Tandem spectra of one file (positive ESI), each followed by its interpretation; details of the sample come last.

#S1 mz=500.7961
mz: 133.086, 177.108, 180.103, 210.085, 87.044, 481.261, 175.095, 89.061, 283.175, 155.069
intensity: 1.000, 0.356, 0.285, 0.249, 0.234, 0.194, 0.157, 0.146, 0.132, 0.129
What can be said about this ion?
Small ions: 89.061 C4H9O2+, 87.044 C4H7O2+. No confident formula. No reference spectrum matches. Retention time: 4.0 min.

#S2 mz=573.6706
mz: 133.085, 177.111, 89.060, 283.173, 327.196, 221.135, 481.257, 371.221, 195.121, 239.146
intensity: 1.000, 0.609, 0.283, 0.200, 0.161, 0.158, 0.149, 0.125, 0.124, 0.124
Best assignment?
Small ions: 89.060 C4H9O2+. No confident formula. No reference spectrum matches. Retention time: 4.2 min.

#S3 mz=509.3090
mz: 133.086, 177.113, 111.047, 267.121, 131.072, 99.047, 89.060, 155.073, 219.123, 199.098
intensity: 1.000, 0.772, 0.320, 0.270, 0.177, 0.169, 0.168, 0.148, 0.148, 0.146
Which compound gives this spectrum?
Small ions: 89.060 C4H9O2+. No confident formula. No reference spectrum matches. Retention time: 4.0 min.

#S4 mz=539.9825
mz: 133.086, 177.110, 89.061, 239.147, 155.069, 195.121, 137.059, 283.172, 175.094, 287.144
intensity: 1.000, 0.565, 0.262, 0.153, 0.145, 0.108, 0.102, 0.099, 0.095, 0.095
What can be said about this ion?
Small ions: 89.061 C4H9O2+. No confident formula. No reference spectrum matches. Retention time: 4.2 min.

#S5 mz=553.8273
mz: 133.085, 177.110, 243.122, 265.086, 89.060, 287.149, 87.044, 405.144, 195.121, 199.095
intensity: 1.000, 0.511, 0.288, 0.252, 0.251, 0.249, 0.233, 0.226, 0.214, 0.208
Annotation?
Small ions: 89.060 C4H9O2+, 87.044 C4H7O2+. No confident formula. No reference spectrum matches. Retention time: 3.9 min.

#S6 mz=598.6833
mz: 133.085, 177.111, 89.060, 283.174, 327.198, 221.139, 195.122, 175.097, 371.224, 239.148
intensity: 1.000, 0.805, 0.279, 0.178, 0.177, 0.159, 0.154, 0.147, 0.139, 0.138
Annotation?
Small ions: 89.060 C4H9O2+. No confident formula. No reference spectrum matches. Retention time: 4.2 min.

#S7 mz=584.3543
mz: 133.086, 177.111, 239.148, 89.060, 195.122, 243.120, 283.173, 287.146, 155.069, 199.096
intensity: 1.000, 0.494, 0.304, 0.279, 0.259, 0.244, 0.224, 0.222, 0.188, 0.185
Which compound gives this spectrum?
Small ions: 89.060 C4H9O2+. No confident formula. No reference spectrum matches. Retention time: 3.9 min.

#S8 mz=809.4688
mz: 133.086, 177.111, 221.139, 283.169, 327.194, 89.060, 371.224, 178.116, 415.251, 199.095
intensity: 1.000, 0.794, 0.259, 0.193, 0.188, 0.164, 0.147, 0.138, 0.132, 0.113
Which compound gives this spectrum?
Small ions: 89.060 C4H9O2+. No confident formula. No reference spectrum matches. Retention time: 4.2 min.

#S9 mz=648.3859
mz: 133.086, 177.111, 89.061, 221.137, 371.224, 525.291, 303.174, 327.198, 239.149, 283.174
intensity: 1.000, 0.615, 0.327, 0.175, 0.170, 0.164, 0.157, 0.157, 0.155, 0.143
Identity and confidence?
Small ions: 89.061 C4H9O2+. No confident formula. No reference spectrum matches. Retention time: 4.3 min.

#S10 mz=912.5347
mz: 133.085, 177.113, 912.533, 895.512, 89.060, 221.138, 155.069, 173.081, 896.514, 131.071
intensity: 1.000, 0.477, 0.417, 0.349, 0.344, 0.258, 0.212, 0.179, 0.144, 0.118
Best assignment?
Neutral losses: NH3 to 895.512. Small ions: 89.060 C4H9O2+. No confident formula. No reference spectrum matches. Retention time: 3.9 min.

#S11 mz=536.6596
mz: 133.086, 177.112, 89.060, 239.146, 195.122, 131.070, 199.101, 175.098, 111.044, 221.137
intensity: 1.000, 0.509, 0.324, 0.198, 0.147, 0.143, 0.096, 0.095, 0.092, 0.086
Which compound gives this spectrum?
Small ions: 89.060 C4H9O2+. No confident formula. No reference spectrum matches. Retention time: 4.2 min.

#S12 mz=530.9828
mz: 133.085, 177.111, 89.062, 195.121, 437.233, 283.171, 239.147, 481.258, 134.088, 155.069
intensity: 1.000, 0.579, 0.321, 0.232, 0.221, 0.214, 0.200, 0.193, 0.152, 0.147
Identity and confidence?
No confident formula. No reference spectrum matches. Retention time: 4.2 min.

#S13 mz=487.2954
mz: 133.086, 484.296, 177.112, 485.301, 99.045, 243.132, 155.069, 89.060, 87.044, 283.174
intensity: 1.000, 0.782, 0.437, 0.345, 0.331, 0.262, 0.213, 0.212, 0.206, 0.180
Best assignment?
Small ions: 99.045 C5H7O2+, 89.060 C4H9O2+, 87.044 C4H7O2+. No confident formula. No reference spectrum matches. Retention time: 3.9 min.

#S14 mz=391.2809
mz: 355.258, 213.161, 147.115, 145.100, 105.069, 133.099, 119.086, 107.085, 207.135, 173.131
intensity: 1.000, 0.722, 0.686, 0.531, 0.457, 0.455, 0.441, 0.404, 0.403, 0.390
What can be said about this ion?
The ion is C24H39O4+. Retention time: 4.8 min.
Annotated peaks: 105.069 C8H9+ | 107.085 C8H11+ | 119.086 C9H11+ | 133.099 C10H13+ | 145.100 C11H13+ | 147.115 C11H15+ | 173.131 C13H17+

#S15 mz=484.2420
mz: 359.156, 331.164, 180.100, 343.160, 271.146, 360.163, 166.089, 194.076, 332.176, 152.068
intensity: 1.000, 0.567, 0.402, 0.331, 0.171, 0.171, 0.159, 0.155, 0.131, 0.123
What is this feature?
Ion C26H34N3O6+, likely [M+H]+ of C26H33N3O6; structure open. Class: Tetrapyrroles and derivatives. Retention time: 4.8 min.
Annotated peaks: 180.100 C10H14NO2+ | 194.076 C5H12N3O5+ | 271.146 C21H19+ | 331.164 C18H23N2O4+ | 332.176 C21H22N3O+ | 359.156 C19H23N2O5+

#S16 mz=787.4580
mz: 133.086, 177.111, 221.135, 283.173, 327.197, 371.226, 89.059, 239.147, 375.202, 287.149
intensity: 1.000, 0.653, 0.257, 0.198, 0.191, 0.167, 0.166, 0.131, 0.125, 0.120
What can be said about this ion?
Small ions: 89.059 C4H9O2+. No confident formula. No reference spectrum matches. Retention time: 4.2 min.

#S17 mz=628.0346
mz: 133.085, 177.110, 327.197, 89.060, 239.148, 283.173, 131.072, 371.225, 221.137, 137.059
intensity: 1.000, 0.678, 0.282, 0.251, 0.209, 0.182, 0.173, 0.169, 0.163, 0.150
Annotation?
Small ions: 89.060 C4H9O2+. No confident formula. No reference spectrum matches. Retention time: 4.3 min.

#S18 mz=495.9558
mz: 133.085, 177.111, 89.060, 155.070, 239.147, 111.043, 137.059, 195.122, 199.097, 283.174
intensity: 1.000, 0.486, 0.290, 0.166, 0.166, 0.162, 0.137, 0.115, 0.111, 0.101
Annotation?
Small ions: 89.060 C4H9O2+. No confident formula. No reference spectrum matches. Retention time: 4.1 min.

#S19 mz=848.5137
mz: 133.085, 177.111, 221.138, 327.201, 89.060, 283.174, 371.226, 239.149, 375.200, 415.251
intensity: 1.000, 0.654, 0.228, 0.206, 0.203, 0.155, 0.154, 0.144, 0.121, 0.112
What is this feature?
Small ions: 89.060 C4H9O2+. No confident formula. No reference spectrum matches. Retention time: 4.2 min.

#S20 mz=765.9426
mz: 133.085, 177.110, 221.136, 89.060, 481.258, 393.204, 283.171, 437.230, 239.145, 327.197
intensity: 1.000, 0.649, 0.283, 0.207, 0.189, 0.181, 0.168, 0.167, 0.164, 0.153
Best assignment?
Small ions: 89.060 C4H9O2+. No confident formula. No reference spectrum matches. Retention time: 4.1 min.

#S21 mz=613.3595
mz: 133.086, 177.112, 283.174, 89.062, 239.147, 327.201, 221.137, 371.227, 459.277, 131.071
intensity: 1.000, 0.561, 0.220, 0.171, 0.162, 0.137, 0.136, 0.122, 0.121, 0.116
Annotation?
No confident formula. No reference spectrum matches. Retention time: 4.3 min.

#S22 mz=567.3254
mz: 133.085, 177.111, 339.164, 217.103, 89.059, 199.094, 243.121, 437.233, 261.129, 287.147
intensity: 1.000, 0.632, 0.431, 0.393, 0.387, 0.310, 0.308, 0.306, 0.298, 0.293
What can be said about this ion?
Small ions: 89.059 C4H9O2+. No confident formula. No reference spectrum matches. Retention time: 3.9 min.

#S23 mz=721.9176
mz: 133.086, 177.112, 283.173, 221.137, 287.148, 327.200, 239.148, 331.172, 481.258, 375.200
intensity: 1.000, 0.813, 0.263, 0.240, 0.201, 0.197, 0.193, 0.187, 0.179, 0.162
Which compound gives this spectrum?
No confident formula. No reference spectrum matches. Retention time: 4.1 min.

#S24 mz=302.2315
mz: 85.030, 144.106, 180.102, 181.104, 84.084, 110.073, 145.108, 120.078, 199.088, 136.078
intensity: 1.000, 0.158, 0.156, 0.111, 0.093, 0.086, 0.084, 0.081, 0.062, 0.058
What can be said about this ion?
Best ion formula, uncertain: C16H32NO4+. Class: Fatty Acyls. Retention time: 4.6 min.
Annotated peaks: 85.030 C4H5O2+

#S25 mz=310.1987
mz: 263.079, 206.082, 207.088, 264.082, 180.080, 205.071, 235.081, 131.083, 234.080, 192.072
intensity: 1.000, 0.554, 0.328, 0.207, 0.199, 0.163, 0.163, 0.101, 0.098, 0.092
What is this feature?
Best ion formula, uncertain: C17H28NO4+. The call may need more than this one scan. Some main peaks are unassigned, so the spectrum may be mixed. Retention time: 4.4 min.

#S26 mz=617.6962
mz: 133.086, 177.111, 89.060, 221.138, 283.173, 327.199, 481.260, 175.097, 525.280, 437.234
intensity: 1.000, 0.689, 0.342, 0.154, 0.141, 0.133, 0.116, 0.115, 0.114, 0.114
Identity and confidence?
Small ions: 89.060 C4H9O2+. No confident formula. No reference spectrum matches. Retention time: 4.3 min.

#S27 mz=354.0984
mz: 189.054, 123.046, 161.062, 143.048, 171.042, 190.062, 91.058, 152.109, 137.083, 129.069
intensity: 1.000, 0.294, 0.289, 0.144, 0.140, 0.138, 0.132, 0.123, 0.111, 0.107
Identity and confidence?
No confident formula. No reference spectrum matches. Retention time: 4.4 min.

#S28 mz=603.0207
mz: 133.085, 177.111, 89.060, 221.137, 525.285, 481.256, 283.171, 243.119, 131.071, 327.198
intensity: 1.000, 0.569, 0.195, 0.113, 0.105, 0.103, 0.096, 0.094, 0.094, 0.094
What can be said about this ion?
Small ions: 89.060 C4H9O2+. No confident formula. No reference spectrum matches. Retention time: 4.2 min.

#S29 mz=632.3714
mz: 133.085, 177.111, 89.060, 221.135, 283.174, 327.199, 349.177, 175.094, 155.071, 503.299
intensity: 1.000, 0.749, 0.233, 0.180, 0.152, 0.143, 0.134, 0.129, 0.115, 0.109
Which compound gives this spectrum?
Small ions: 89.060 C4H9O2+. No confident formula. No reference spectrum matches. Retention time: 4.3 min.

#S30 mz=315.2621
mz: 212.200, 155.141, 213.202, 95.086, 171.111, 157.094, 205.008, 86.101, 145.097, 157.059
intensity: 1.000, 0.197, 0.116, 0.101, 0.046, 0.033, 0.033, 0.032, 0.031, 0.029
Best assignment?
Small ions: 95.086 C7H11+. Formula candidates: C17H35N2O3+ (score 0.35, explains 43%). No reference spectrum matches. Retention time: 4.8 min.

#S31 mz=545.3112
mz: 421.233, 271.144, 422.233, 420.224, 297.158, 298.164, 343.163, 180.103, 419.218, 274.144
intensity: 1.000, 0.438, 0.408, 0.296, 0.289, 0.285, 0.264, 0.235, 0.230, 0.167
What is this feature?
No confident formula. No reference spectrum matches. Retention time: 4.6 min.

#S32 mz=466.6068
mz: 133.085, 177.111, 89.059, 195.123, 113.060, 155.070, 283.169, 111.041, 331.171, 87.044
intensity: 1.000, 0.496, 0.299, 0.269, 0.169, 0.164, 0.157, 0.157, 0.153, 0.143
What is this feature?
Small ions: 89.059 C4H9O2+, 87.044 C4H7O2+. No confident formula. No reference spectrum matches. Retention time: 4.1 min.

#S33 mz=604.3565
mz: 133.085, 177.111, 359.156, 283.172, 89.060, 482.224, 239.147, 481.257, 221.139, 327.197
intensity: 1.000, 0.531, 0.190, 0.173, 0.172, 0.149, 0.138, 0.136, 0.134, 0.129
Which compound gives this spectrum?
Small ions: 89.060 C4H9O2+. Formula candidates: C30H55NO9P+ (score 0.22, explains 88%). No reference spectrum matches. Retention time: 4.3 min.

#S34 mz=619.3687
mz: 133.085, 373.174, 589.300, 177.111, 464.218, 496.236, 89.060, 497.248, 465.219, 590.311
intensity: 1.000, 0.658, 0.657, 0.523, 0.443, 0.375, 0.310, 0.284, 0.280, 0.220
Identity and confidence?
Small ions: 89.060 C4H9O2+. No confident formula. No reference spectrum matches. Retention time: 4.3 min.

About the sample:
Listed for the study as a whole: Homo sapiens, Bacteria
Instrument: Orbitrap Fusion
Preparation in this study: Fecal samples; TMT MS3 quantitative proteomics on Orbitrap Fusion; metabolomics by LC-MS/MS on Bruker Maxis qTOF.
Title: UC Severity Multiomics MSV000082094
Tags: Ulcerative Colitis, Metaproteomics, Quantitative Proteomics
